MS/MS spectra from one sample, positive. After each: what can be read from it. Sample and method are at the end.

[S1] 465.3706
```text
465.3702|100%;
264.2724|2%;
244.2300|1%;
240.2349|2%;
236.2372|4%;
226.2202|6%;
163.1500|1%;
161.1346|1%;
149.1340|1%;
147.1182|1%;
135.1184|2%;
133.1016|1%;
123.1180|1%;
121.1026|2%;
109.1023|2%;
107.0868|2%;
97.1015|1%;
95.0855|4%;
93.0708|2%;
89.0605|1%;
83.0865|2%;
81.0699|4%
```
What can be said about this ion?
Ion formula C30H50NaO2+; adduct and structure open. Another ion of the same compound would help confirm this. RT = 8.9 min

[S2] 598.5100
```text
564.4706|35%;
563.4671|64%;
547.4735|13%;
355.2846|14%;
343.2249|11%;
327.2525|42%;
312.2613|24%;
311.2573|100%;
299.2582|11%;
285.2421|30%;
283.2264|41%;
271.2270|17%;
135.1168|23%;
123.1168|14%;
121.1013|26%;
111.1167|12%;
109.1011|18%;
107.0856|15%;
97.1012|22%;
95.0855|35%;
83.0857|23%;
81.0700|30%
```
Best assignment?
Fragments with one fitting formula: 135.1168 C10H15+, 111.1167 C8H15+, 109.1011 C8H13+, 107.0856 C8H11+, 97.1012 C7H13+, 95.0855 C7H11+, 83.0857 C6H11+, 81.0700 C6H9+. RT = 8.9 min

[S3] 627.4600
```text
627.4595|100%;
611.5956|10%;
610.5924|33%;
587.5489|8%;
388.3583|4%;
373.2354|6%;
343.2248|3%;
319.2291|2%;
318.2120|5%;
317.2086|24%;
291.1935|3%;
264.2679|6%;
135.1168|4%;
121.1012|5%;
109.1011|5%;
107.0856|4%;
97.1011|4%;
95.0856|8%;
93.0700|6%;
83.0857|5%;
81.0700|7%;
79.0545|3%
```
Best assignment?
Fragments with one fitting formula: 135.1168 C10H15+, 109.1011 C8H13+, 107.0856 C8H11+, 97.1011 C7H13+, 95.0856 C7H11+, 93.0700 C7H9+, 83.0857 C6H11+, 81.0700 C6H9+, 79.0545 C6H7+. RT = 8.9 min

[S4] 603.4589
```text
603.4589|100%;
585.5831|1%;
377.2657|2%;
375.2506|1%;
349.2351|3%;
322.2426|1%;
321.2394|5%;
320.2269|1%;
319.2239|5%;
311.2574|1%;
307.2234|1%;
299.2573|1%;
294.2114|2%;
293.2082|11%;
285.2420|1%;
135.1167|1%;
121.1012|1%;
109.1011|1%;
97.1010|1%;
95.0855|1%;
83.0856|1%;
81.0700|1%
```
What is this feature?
Best ion formula, uncertain: C35H64NaO6+. RT = 8.9 min.
Assigned peaks: 603.4589 precursor; 377.2657 C21H38NaO4+; 375.2506 C21H36NaO4+; 321.2394 C18H34NaO3+; 319.2239 C18H32NaO3+; 307.2234 C17H32NaO3+; 299.2573 C18H35O3+; 293.2082 C16H30NaO3+; 285.2420 C17H33O3+; 135.1167 C10H15+; 109.1011 C8H13+; 97.1010 C7H13+; 95.0855 C7H11+; 83.0856 C6H11+; 81.0700 C6H9+

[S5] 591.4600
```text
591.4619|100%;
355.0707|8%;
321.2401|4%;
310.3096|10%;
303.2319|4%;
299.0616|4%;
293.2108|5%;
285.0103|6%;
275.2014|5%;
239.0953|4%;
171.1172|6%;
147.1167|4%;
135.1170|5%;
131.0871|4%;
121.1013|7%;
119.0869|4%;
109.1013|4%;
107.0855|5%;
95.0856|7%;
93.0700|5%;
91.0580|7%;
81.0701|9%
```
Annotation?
Best ion formula, uncertain: C34H64NaO6+. This scan alone may not settle the call. RT = 8.9 min.
Assigned peaks: 591.4619 precursor; 321.2401 C18H34NaO3+; 303.2319 C20H31O2+; 275.2014 C18H27O2+; 171.1172 C13H15+; 147.1167 C11H15+; 135.1170 C10H15+; 109.1013 C8H13+; 107.0855 C8H11+; 95.0856 C7H11+; 93.0700 C7H9+; 81.0701 C6H9+

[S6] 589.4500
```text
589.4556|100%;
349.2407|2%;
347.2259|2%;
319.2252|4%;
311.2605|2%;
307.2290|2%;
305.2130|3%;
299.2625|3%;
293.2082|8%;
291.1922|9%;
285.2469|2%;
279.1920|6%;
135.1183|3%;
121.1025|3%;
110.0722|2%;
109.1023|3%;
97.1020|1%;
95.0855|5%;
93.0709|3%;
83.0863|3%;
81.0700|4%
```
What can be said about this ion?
Fragments with one fitting formula: 109.1023 C8H13+, 97.1020 C7H13+, 95.0855 C7H11+, 93.0709 C7H9+, 83.0863 C6H11+, 81.0700 C6H9+. RT = 8.9 min

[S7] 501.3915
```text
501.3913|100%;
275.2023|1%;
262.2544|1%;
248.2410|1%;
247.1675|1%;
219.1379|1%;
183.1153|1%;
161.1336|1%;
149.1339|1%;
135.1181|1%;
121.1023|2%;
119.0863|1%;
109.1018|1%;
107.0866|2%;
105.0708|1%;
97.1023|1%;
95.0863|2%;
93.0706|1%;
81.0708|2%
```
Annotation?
Fragments with one fitting formula: 161.1336 C12H17+, 119.0863 C9H11+, 109.1018 C8H13+, 107.0866 C8H11+, 105.0708 C8H9+, 97.1023 C7H13+, 95.0863 C7H11+, 93.0706 C7H9+, 81.0708 C6H9+. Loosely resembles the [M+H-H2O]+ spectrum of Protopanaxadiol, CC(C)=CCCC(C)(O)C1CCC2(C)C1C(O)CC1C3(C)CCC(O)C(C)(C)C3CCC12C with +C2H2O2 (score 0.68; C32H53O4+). RT = 8.9 min

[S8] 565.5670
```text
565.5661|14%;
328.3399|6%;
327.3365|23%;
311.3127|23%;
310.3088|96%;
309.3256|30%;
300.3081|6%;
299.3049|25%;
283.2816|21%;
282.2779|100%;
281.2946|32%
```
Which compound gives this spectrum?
[M+H]+ of C36H72N2O2; probably N-[2-(hexadecanoylamino)ethyl]octadecanamide, CCCCCCCCCCCCCCCCCC(=O)NCCNC(=O)CCCCCCCCCCCCCCC or a near isomer. RT = 8.9 min.
Structure candidates for C36H72N2O2 [M+H]+, most likely first: N-[2-(hexadecanoylamino)ethyl]octadecanamide, CCCCCCCCCCCCCCCCCC(=O)NCCNC(=O)CCCCCCCCCCCCCCC 73%; none of these 27%
Assigned peaks: 565.5661 precursor; 327.3365 C20H43N2O+; 310.3088 C20H40NO+; 309.3256 C20H41N2+; 299.3049 C18H39N2O+; 282.2779 C18H36NO+; 281.2946 C18H37N2+

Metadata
The study covers: Homo sapiens, Propionibacterium acnes
Instrument: Q Exactive
Preparation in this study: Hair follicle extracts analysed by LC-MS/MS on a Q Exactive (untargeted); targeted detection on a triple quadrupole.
Study: hair follicles propimycin detection
Keywords: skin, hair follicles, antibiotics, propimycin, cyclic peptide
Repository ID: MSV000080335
